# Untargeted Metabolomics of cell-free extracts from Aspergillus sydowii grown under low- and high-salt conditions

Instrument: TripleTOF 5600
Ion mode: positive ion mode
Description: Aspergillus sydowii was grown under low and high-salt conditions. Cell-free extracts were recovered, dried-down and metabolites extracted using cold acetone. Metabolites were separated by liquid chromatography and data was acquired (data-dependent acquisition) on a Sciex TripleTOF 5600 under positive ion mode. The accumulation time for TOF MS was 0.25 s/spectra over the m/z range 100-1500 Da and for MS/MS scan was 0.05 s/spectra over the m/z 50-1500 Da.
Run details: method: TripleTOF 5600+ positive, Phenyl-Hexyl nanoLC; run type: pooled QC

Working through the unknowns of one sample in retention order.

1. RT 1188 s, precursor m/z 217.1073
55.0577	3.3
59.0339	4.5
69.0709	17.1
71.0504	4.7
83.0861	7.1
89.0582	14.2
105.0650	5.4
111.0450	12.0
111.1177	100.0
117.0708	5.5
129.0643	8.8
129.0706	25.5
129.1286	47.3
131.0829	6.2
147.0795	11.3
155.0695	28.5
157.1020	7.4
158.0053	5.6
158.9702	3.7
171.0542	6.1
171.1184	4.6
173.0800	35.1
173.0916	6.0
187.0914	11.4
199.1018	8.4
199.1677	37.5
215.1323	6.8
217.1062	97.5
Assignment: Low-mass fragments fit 157.1020 C12H13+, 129.0706 C10H9+, 117.0708 C9H9+, 111.1177 C8H15+, 83.0861 C6H11+, 69.0709 C5H9+. Formula: undetermined. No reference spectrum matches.

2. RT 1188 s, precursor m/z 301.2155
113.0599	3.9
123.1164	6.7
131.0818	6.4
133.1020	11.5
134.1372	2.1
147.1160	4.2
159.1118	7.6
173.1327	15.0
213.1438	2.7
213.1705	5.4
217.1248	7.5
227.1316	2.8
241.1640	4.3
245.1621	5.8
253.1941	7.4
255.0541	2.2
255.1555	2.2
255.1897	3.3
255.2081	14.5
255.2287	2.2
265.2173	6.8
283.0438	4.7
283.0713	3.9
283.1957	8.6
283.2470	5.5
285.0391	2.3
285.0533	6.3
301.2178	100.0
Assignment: Composition C20H29O2+; not identified further.

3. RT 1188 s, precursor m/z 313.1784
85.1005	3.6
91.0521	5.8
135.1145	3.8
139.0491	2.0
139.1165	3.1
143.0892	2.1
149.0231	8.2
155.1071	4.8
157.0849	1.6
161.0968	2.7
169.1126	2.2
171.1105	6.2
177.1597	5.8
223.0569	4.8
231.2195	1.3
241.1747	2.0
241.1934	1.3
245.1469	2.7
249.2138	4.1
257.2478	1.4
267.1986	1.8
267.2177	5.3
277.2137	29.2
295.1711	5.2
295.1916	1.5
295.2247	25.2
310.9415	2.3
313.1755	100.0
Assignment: Composition C18H26NaO3+; not identified further. Another ion of the same compound would help confirm this.

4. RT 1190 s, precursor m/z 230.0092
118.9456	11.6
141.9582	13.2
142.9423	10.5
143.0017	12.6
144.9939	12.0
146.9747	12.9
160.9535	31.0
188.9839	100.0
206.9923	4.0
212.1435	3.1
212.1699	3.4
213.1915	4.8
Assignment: Likely inorganic or metal-containing ion.

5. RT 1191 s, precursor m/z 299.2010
155.0856	6.1 <C12H11+>
159.1147	3.1
173.1318	6.0 <C13H17+>
183.1054	4.4
185.1365	3.3
197.1389	12.2
211.1456	24.3
253.1936	100.0 <C19H25+ (loss of CH2O2)>
263.1779	5.3 <C20H23+ (loss of 2 H2O)>
281.2011	13.6
283.0389	5.5
283.0600	10.4
299.2000	96.0 <C20H27O2+ (precursor)>
Assignment: Composition C20H27O2+; not identified further. This scan alone may not settle the call.

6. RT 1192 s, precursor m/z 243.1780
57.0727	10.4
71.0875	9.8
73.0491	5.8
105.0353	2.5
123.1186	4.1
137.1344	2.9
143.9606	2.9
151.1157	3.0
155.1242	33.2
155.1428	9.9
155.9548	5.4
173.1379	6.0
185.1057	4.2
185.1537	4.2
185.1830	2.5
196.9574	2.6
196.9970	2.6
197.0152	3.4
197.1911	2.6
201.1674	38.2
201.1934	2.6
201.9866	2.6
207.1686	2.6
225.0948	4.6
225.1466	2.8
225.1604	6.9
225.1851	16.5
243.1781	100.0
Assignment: Mass differences fit C2H2O to 201.1674. Low-mass fragments fit 137.1344 C10H17+, 123.1186 C9H15+. Formula: undetermined. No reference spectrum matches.

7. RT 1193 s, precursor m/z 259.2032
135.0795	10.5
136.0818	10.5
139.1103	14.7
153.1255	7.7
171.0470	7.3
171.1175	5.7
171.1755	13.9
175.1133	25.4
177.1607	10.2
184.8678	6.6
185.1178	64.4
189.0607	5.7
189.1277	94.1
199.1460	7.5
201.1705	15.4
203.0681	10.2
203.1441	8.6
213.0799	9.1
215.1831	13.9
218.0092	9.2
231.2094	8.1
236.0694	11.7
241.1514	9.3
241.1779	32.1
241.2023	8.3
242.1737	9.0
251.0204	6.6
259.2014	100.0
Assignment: Formula: undetermined. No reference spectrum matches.

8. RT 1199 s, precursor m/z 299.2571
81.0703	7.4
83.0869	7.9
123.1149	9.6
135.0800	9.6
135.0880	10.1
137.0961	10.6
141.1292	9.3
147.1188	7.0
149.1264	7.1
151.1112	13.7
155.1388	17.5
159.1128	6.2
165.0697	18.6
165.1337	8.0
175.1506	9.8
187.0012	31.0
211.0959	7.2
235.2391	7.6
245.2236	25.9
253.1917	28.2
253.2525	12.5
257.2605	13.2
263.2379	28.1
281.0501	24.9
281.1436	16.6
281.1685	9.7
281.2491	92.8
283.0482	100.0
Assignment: Tentative composition C18H35O3+.

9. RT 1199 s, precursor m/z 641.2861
119.0825	3.0
227.0709	16.0
233.0791	24.3
287.0973	6.2 <C16H16ClN2O+>
300.1130	100.0
362.1612	7.0
367.1519	30.0
367.6713	5.3
434.1843	22.1
453.1508	3.9
595.2348	9.0 <C34H37ClN2NaO4+ (loss of CH6N2)>
Assignment: Tentative composition C35H43ClN4NaO4+.

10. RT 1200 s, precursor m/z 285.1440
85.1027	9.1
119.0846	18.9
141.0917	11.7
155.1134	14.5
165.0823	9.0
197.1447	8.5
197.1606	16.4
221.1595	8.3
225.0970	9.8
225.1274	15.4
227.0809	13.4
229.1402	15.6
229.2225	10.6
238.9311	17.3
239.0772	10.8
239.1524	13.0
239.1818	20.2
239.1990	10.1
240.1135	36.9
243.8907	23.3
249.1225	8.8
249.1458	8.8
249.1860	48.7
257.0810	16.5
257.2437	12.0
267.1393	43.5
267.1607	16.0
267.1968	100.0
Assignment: Composition C16H22NaO3+; not identified further. Another ion of the same compound would help confirm this.

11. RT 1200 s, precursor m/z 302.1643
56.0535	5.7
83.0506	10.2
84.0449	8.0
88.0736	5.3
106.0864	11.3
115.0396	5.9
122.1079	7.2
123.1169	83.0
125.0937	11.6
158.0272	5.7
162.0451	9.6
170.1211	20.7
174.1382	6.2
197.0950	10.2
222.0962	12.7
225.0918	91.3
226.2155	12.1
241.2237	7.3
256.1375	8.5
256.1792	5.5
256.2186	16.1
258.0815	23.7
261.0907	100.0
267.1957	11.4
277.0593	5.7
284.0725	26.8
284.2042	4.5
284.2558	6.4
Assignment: Mass differences fit C5H8O4 to 170.1211. Low-mass fragments fit 106.0864 C4H12NO2+, 84.0449 C4H6NO+, 83.0506 C5H7O+. Formula: undetermined. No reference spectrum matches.

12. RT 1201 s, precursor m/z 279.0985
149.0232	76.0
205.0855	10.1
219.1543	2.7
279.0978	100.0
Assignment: Ranked ion formulas (unconfirmed): C13H15N2O5+ 0.20; C18H15O3+ 0.17. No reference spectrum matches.

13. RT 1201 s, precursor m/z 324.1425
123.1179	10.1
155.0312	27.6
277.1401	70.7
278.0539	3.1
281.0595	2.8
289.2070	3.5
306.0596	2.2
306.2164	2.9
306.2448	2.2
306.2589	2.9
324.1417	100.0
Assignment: Composition C14H23NNaO6+; not identified further. This scan alone may not settle the call.

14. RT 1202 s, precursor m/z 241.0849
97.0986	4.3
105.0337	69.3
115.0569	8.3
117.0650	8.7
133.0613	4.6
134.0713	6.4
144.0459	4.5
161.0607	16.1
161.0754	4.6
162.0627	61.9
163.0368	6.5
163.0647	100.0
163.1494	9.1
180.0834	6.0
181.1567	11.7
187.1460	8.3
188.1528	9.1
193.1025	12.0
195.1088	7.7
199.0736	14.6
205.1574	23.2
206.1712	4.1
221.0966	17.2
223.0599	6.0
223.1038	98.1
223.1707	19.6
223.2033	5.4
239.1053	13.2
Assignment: Composition C15H13O3+; not identified further. This scan alone may not settle the call.

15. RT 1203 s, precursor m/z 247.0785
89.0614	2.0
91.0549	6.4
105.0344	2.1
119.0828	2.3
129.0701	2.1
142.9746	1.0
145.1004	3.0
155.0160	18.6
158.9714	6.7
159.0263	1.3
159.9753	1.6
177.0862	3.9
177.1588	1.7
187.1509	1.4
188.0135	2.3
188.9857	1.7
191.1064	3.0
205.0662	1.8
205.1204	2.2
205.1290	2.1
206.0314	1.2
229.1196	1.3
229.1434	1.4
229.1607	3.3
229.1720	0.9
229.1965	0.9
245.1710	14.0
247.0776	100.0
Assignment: Low-mass fragments fit 91.0549 C7H7+, 89.0614 C4H9O2+. Formula: undetermined. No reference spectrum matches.
